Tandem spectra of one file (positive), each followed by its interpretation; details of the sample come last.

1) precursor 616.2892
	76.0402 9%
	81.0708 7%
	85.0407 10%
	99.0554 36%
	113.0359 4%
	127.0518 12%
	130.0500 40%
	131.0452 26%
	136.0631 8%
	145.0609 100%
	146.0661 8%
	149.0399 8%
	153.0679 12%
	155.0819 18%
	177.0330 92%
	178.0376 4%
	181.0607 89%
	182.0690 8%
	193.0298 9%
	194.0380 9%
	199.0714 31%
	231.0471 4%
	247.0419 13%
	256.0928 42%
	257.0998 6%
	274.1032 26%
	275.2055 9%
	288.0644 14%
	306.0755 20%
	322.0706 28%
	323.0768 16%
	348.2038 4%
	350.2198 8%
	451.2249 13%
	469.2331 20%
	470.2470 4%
Small ions: 145.0609 C5H9N2O3+, 130.0500 C5H8NO3+, 99.0554 C4H7N2O+, 81.0708 C6H9+, 76.0402 C2H6NO2+. No formula scored well. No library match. RT = 216 s

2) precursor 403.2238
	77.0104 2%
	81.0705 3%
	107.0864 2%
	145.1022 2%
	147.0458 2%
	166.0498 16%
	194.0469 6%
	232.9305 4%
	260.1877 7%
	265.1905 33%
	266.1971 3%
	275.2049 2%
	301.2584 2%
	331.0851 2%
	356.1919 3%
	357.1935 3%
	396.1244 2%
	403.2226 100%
Best ion formula, uncertain: C25H32NaO3+. Another ion of the same compound would help confirm this. RT = 216 s

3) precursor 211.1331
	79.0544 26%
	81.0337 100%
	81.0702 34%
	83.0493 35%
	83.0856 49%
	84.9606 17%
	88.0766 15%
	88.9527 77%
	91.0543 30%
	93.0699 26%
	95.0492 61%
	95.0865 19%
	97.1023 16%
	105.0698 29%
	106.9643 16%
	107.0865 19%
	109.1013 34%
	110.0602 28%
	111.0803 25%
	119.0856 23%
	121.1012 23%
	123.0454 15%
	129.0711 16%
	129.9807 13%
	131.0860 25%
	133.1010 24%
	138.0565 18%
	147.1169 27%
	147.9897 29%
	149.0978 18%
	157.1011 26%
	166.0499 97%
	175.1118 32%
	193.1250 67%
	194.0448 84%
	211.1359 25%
Tentatively 2-furan-octanoic acid, O=C(O)CCCCCCCc1ccco1 (C12H18O3, [M+H]+). RT = 217 s.
Ranked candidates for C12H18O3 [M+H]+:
2-furan-octanoic acid, O=C(O)CCCCCCCc1ccco1 (52%)
not listed (48%)
Peaks:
m/z 79.0544 C6H7+
m/z 81.0337 C5H5O+
m/z 81.0702 C6H9+
m/z 83.0493 C5H7O+
m/z 83.0856 C6H11+
m/z 91.0543 C7H7+
m/z 93.0699 C7H9+
m/z 95.0492 C6H7O+
m/z 95.0865 C7H11+
m/z 105.0698 C8H9+
m/z 107.0865 C8H11+
m/z 109.1013 C8H13+
m/z 111.0803 C7H11O+
m/z 119.0856 C9H11+ (loss of C3H8O3)
m/z 121.1012 C9H13+ (loss of C3H6O3)
m/z 131.0860 C10H11+ (loss of C2H8O3)
m/z 133.1010 C10H13+ (loss of C2H6O3)
m/z 147.1169 C11H15+ (loss of CH2O2 + H2O)
m/z 157.1011 C12H13+ (loss of 3 H2O)
m/z 175.1118 C12H15O+ (loss of 2 H2O)

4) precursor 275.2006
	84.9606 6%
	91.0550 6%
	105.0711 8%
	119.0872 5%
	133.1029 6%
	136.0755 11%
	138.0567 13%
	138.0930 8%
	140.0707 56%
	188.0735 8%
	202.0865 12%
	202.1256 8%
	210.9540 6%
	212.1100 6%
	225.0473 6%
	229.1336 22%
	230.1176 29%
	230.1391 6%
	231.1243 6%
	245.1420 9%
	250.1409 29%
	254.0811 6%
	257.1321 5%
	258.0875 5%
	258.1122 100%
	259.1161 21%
Best ion formula, uncertain: C18H27O2+. This scan alone may not settle the call. Some main peaks are unassigned, so the spectrum may be mixed. RT = 218 s

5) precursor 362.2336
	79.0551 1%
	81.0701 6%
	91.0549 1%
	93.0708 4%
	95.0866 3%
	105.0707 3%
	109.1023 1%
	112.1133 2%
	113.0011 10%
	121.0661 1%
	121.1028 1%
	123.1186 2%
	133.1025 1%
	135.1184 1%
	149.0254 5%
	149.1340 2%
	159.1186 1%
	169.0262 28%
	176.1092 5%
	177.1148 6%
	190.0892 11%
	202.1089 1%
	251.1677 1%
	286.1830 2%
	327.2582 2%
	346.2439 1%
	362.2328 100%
Best ion formula, uncertain: C21H32NO4+. This scan alone may not settle the call. RT = 218 s

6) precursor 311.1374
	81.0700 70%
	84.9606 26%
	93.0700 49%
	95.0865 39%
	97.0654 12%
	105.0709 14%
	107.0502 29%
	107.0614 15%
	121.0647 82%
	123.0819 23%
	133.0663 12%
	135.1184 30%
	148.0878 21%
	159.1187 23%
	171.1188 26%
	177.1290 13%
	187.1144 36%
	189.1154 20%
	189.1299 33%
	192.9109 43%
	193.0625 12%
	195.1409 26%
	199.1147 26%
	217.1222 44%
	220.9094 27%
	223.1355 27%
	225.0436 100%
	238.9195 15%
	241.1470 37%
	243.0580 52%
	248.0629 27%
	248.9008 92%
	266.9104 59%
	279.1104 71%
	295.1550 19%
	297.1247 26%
The ion is C16H20N2NaO3+. Another ion of the same compound would help confirm this. RT = 219 s

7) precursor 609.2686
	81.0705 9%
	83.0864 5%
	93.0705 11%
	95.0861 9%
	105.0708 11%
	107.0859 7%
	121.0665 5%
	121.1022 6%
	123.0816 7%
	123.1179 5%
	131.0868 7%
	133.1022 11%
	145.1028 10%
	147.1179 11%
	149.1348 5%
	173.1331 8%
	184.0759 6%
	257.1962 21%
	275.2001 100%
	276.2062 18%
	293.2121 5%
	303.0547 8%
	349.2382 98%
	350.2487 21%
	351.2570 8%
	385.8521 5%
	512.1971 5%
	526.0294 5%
Ion C27H46O13P+, likely [M+H]+ of C27H45O13P; structure open. RT = 219 s.
Peaks:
m/z 81.0705 C6H9+
m/z 83.0864 C6H11+
m/z 93.0705 C7H9+
m/z 95.0861 C7H11+
m/z 105.0708 C8H9+
m/z 107.0859 C8H11+
m/z 121.1022 C9H13+
m/z 123.1179 C9H15+
m/z 133.1022 C10H13+
m/z 147.1179 C11H15+
m/z 173.1331 C13H17+
m/z 275.2001 C18H27O2+
m/z 293.2121 C18H29O3+
m/z 349.2382 C21H33O4+

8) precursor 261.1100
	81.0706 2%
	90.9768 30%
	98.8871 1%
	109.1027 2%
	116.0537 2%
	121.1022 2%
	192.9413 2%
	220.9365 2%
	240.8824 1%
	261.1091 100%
Likely inorganic or metal-containing ion. RT = 219 s

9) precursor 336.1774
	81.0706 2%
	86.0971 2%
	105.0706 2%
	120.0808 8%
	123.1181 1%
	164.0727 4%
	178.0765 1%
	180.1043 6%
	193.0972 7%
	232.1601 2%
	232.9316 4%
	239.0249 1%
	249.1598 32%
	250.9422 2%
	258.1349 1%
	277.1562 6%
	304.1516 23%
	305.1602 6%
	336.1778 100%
Best ion formula, uncertain: C16H27NNaO5+. Another ion of the same compound would help confirm this. RT = 220 s

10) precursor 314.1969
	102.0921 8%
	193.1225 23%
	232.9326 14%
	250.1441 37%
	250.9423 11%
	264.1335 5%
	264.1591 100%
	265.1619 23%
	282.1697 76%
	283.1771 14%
Best ion formula, uncertain: C16H28NO5+. RT = 221 s.
Peaks:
m/z 102.0921 C5H12NO+
m/z 193.1225 C12H17O2+
m/z 250.1441 C14H20NO3+ (loss of C2H8O2)
m/z 264.1591 C15H22NO3+ (loss of CH6O2)
m/z 282.1697 C15H24NO4+ (loss of CH4O)
m/z 283.1771 C15H25NO4+•

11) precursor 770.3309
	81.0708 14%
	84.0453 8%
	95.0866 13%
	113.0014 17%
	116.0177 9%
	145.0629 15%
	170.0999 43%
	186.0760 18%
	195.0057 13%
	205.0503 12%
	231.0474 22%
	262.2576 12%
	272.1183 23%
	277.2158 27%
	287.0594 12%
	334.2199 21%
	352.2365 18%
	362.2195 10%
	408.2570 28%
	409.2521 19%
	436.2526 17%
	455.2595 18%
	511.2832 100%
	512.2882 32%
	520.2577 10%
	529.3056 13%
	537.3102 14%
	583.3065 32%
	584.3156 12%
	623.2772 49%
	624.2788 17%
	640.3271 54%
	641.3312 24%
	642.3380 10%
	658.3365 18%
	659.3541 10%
Small ions: 95.0866 C7H11+, 84.0453 C4H6NO+, 81.0708 C6H9+. No formula scored well. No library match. RT = 222 s

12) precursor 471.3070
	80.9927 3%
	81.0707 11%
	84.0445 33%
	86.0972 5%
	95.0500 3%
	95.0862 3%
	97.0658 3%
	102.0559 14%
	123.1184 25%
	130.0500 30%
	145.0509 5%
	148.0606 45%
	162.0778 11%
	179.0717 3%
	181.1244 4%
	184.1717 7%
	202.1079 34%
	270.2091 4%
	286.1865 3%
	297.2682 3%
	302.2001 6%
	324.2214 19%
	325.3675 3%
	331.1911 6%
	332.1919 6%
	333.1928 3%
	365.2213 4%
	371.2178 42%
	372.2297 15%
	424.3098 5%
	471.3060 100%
Best ion formula, uncertain: C24H43N2O7+. This scan alone may not settle the call. RT = 222 s.
Peaks:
m/z 81.0707 C6H9+
m/z 84.0445 C4H6NO+
m/z 86.0972 C5H12N+
m/z 95.0500 C6H7O+
m/z 95.0862 C7H11+
m/z 97.0658 C6H9O+
m/z 102.0559 C4H8NO2+
m/z 130.0500 C5H8NO3+
m/z 148.0606 C5H10NO4+
m/z 202.1079 C9H16NO4+
m/z 324.2214 C21H28N2O+•
m/z 333.1928 C16H29O7+
m/z 371.2178 C18H31N2O6+
m/z 372.2297 C23H32O4+•
m/z 471.3060 C24H43N2O7+ (precursor)

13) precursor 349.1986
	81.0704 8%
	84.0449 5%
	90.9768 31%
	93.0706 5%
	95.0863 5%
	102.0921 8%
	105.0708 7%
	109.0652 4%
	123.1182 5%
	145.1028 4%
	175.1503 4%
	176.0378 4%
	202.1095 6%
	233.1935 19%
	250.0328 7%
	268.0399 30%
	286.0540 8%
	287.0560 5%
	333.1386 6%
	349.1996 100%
Best ion formula, uncertain: C20H29O5+. This scan alone may not settle the call. RT = 223 s

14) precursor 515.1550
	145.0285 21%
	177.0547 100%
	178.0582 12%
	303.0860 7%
Ion C26H27O11+, likely [M+H]+ of C26H26O11; structure open. Class: Cinnamic acids and derivatives. RT = 223 s.
Ranked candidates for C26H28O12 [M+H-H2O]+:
COc1cc(C=CC(=O)OC2C(O)C(O)C(O)C(OC(=O)C=Cc3ccc(O)c(OC)c3)C2O)ccc1O (9%)
COc1cc(C=CC(=O)OC2C(O)C(O)C(OC(=O)C=Cc3ccc(O)c(OC)c3)C(O)C2O)ccc1O (6%)
not listed (85%)
Peaks:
m/z 145.0285 C9H5O2+
m/z 177.0547 C10H9O3+
m/z 303.0860 C16H15O6+

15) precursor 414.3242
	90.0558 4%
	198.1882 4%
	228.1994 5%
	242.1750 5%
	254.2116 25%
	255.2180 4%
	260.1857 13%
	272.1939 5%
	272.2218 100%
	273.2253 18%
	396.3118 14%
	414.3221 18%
Best ion formula, uncertain: C23H44NO5+. This scan alone may not settle the call. RT = 224 s.
Peaks:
m/z 90.0558 C3H8NO2+
m/z 242.1750 C13H24NO3+
m/z 254.2116 C15H28NO2+
m/z 260.1857 C13H26NO4+
m/z 272.2218 C15H30NO3+
m/z 396.3118 C23H42NO4+ (loss of H2O)
m/z 414.3221 C23H44NO5+ (precursor)

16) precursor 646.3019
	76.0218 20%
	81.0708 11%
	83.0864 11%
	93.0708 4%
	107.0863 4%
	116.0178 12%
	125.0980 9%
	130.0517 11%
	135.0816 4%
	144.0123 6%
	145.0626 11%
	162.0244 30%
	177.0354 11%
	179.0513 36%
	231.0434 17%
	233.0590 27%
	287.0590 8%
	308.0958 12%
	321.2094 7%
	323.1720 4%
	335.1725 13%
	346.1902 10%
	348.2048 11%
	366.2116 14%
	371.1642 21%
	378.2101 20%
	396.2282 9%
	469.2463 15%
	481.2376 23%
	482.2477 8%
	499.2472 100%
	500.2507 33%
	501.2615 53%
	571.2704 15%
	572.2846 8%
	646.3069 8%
Precursor loses C2H5NO2 to 571.2704. Small ions: 83.0864 C6H11+, 81.0708 C6H9+. No formula scored well. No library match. RT = 224 s

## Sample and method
Source: Zea mays
MS platform: Q-Exactive
Preparation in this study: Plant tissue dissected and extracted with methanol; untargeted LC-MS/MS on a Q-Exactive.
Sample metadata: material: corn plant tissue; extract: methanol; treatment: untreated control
Title: Corn-Bacillus Interaction V
Repository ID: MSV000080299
